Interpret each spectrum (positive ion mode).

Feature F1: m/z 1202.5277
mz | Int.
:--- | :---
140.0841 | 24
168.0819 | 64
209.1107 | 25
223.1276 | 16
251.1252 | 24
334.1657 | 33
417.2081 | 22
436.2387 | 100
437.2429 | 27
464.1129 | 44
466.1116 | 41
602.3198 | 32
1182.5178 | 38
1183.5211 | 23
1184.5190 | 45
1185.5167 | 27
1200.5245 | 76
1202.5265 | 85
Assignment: Losses from the precursor: H2O to 1184.5190, HF to 1182.5178. No formula scored well. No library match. RT 4.0 min.

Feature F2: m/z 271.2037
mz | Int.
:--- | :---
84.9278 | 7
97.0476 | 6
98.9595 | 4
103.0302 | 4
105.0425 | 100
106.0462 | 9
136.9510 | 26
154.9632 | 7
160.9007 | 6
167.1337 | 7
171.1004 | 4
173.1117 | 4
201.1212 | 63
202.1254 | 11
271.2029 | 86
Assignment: Tentative formulas, best first: C14H27N2O3+ (44% of fragment height). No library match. RT 2.6 min.

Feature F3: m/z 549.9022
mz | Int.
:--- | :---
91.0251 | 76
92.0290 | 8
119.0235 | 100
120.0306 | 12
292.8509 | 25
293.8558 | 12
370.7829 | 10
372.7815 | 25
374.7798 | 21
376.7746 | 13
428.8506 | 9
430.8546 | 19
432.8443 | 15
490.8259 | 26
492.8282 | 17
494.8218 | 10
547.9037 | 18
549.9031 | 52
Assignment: Likely inorganic or metal-containing ion. Estimated probability 0.80. RT 2.9 min.

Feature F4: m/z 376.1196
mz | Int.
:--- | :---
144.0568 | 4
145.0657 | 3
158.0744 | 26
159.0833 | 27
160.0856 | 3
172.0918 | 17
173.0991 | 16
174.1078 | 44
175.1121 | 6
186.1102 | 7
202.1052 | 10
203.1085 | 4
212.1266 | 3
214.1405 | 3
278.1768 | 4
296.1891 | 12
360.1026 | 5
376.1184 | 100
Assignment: Tentative formulas, best first: C20H20F2NO2S+ (84% of fragment height); C19H22NO5S+ (81% of fragment height). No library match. RT 2.8 min.

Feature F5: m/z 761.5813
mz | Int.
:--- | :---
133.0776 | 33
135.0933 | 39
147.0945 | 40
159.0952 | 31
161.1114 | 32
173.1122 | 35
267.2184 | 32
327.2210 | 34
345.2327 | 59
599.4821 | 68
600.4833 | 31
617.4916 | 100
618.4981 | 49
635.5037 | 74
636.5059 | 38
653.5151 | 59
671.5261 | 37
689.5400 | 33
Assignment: No formula scored well. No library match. RT 4.0 min.

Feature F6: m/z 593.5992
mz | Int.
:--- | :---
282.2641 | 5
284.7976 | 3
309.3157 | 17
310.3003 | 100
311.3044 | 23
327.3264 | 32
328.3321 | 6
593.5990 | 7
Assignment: Tentative formulas, best first: C38H77N2O2+ (68% of fragment height). If right, neutral C38H76N2O2, [M+H]+. If C38H77N2O2+: main product ions: 327.3264 C21H43O2+, 309.3157 C21H41O+. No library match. RT 9.2 min.

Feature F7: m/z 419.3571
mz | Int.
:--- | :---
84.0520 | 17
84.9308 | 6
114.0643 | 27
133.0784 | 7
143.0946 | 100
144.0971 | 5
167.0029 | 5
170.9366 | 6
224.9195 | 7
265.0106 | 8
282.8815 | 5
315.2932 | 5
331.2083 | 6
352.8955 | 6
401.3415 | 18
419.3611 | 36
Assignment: Losses from the precursor: H2O to 401.3415. No formula scored well. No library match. RT 3.3 min.

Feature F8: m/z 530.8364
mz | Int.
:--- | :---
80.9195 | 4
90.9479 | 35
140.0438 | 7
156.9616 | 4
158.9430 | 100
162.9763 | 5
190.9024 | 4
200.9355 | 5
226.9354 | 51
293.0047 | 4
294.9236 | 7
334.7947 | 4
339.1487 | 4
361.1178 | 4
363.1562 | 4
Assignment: Likely inorganic or metal-containing ion. Estimated probability 0.80. RT 9.7 min.

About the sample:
Source: Cyanobacteria
Mass spectrometer: maXis
This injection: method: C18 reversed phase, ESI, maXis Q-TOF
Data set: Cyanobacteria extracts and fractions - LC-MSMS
Keywords: Cyanobacteria
